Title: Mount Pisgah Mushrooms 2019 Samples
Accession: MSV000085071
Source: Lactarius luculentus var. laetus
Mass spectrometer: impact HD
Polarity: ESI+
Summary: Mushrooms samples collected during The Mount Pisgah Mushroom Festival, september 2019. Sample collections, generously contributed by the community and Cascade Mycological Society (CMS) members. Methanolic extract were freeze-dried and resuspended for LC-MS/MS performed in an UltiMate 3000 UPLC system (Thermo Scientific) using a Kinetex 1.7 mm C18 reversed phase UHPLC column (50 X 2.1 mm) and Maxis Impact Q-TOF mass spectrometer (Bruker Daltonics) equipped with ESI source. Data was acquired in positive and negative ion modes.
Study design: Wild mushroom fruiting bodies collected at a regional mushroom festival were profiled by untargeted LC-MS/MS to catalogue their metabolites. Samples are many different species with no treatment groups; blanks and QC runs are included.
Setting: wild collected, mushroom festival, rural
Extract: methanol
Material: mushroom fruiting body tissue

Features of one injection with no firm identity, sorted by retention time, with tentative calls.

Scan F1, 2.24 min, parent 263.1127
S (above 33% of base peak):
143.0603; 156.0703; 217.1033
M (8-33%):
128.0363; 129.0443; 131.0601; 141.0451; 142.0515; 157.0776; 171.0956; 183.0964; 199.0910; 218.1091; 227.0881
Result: Fragments with one fitting formula: 143.0603 C9H7N2+, 141.0451 C9H5N2+, 131.0601 C8H7N2+, 129.0443 C8H5N2+.

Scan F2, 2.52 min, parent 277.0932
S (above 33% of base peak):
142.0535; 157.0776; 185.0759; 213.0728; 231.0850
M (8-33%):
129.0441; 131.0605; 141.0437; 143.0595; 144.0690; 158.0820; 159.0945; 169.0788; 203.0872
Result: Fragments with one fitting formula: 143.0595 C9H7N2+, 131.0605 C8H7N2+, 129.0441 C8H5N2+.

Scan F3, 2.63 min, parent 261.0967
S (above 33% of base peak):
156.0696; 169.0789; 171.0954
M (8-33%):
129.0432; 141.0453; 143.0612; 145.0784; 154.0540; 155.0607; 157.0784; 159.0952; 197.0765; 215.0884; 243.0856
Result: Losses from the precursor: H2O to 243.0856.

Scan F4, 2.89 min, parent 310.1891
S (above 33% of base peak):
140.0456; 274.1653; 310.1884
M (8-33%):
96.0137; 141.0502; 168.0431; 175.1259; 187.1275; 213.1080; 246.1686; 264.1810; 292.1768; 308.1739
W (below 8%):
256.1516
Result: Losses from the precursor: H2O to 292.1768.

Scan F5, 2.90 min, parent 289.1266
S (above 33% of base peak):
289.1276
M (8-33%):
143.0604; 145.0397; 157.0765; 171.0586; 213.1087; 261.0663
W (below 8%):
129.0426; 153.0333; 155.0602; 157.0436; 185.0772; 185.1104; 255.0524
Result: Unknown.

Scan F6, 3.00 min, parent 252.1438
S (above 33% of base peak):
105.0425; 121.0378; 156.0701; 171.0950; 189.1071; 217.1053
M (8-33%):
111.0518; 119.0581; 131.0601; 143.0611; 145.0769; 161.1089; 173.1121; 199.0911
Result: Losses from the precursor: H2O + NH3 to 217.1053. Fragments with one fitting formula: 131.0601 C8H7N2+.

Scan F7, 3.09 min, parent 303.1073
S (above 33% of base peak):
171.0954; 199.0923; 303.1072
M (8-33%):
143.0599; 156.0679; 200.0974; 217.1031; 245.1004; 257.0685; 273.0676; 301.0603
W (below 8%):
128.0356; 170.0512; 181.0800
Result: Ion formula probably C12H16N4NaO4+.

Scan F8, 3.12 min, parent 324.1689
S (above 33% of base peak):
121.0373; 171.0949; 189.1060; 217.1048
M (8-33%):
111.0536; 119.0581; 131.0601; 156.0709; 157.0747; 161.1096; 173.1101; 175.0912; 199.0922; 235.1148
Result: Fragments with one fitting formula: 131.0601 C8H7N2+.
